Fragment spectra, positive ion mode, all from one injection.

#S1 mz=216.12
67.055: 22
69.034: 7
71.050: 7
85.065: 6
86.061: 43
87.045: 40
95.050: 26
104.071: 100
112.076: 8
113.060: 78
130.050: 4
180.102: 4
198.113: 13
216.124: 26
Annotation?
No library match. No formula scored well. Retention time: 89 s.

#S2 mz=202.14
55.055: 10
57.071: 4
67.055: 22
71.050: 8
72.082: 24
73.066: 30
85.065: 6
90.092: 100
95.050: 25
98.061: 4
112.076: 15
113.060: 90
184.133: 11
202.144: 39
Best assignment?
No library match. No formula scored well. Retention time: 89 s.

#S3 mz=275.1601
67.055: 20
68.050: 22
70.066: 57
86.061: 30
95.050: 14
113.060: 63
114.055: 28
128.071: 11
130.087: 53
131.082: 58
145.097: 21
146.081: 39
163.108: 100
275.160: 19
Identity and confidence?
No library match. No formula scored well. Retention time: 64 s.

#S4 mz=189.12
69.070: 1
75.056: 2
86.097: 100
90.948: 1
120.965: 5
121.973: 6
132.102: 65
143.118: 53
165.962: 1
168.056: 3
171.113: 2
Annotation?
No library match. No formula scored well. Retention time: 45 s.

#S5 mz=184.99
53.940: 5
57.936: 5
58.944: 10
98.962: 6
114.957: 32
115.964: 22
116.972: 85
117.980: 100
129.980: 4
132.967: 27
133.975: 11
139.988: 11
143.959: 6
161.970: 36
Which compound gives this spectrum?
Likely inorganic or metal-containing ion. Confidence 0.80. Retention time: 14 s.

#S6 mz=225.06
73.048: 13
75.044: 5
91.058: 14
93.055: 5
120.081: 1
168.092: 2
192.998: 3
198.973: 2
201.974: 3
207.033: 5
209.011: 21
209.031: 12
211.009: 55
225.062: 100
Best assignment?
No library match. No formula scored well. Retention time: 57 s.

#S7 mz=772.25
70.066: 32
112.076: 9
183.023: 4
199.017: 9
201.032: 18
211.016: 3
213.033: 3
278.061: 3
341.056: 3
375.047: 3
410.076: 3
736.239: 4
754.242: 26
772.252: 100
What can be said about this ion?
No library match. No formula scored well. Retention time: 98 s.

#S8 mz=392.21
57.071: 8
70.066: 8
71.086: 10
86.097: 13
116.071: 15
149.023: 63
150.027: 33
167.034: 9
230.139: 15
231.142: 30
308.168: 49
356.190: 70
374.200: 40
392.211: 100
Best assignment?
Ion formula probably C17H31N2O8+. The selected precursor is its M+1 isotope peak. Retention time: 89 s.

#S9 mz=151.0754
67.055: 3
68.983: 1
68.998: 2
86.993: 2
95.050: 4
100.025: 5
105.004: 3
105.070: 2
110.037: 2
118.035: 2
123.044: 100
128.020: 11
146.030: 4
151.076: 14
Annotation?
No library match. No formula scored well. Retention time: 70 s.

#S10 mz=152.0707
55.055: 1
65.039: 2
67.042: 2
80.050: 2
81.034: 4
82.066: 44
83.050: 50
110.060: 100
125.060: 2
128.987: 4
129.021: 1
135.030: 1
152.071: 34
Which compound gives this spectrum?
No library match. No formula scored well. Retention time: 35 s.

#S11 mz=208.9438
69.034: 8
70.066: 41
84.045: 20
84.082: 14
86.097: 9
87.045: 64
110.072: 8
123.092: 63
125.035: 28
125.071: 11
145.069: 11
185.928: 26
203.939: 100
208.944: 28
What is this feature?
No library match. No formula scored well. Retention time: 15 s.

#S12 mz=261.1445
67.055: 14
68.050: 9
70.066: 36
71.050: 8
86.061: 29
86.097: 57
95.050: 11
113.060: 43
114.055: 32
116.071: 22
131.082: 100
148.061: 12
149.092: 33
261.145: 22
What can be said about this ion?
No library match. No formula scored well. Retention time: 26 s.

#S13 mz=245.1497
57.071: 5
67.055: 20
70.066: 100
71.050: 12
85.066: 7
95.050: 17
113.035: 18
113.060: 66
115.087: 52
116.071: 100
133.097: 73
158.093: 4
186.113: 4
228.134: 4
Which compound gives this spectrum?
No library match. No formula scored well. Retention time: 26 s.

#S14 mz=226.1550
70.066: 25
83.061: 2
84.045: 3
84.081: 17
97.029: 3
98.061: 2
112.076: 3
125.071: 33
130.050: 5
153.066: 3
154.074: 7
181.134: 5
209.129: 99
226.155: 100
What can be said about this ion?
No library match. No formula scored well. Retention time: 16 s.

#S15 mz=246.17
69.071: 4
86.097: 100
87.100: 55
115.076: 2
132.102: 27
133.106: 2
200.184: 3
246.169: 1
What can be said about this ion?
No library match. No formula scored well. Retention time: 115 s.

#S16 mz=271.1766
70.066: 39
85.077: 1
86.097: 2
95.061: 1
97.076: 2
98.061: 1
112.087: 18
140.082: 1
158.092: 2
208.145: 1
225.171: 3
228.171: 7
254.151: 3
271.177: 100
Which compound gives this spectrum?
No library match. No formula scored well. Retention time: 98 s.

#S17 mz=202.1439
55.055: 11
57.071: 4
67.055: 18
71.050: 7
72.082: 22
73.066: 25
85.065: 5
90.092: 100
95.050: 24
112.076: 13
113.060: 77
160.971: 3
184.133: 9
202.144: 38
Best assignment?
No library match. No formula scored well. Retention time: 94 s.

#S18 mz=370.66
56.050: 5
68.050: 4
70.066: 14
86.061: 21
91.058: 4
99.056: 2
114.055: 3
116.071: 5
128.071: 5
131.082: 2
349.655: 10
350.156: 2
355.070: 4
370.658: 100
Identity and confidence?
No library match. No formula scored well. Retention time: 99 s.

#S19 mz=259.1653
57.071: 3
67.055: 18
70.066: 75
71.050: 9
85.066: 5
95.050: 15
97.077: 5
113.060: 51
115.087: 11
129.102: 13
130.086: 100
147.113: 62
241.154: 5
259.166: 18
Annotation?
Possibly a dimer of the ion at 130.086. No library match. No formula scored well. Retention time: 56 s.

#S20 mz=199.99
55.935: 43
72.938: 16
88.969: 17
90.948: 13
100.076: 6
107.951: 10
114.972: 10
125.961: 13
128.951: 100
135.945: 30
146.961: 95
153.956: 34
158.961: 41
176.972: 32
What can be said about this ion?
Likely inorganic or metal-containing ion. Confidence 0.80. Retention time: 115 s.

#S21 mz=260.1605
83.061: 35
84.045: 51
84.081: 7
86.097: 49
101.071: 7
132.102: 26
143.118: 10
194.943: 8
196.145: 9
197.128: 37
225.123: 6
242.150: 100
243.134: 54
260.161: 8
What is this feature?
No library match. No formula scored well. Retention time: 36 s.

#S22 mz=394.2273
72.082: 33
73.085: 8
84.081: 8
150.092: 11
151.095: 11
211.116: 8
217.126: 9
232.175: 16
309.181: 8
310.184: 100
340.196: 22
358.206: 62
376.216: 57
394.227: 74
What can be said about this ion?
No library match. No formula scored well. Retention time: 88 s.

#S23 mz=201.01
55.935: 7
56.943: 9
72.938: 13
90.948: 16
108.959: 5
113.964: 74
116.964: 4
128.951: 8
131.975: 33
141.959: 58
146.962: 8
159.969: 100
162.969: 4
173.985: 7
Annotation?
Likely inorganic or metal-containing ion. Confidence 0.80. Retention time: 31 s.

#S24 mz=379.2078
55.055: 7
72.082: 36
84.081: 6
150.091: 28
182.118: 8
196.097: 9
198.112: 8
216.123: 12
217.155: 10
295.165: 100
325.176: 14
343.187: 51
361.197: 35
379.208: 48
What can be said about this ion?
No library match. No formula scored well. Retention time: 34 s.

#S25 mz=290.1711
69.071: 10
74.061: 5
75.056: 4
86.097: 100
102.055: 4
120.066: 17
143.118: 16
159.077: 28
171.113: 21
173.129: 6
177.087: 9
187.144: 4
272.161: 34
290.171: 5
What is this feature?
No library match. No formula scored well. Retention time: 37 s.

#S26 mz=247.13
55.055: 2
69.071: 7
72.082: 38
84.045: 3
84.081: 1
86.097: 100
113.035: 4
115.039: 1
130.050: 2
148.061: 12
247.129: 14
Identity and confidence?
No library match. No formula scored well. Retention time: 16 s.

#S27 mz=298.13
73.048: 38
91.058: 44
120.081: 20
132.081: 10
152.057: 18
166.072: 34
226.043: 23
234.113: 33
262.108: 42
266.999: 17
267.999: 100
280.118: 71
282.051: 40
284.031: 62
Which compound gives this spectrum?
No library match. No formula scored well. Retention time: 34 s.

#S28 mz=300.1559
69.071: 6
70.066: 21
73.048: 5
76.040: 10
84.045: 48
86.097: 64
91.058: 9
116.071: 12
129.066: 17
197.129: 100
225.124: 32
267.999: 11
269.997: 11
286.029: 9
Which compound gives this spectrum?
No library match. No formula scored well. Retention time: 96 s.

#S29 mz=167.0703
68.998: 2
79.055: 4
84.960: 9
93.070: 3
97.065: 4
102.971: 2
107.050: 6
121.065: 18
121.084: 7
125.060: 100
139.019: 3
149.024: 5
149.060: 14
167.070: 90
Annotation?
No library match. No formula scored well. Retention time: 62 s.

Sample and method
Source: Cladosporium
Acquired on: Q Exactive Plus
Preparation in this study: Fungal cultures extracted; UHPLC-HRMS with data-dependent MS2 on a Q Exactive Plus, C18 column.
Method: UHPLC-HRMS ddMS2 C18 Q Exactive Plus
Title: environmental fungi dataset 01
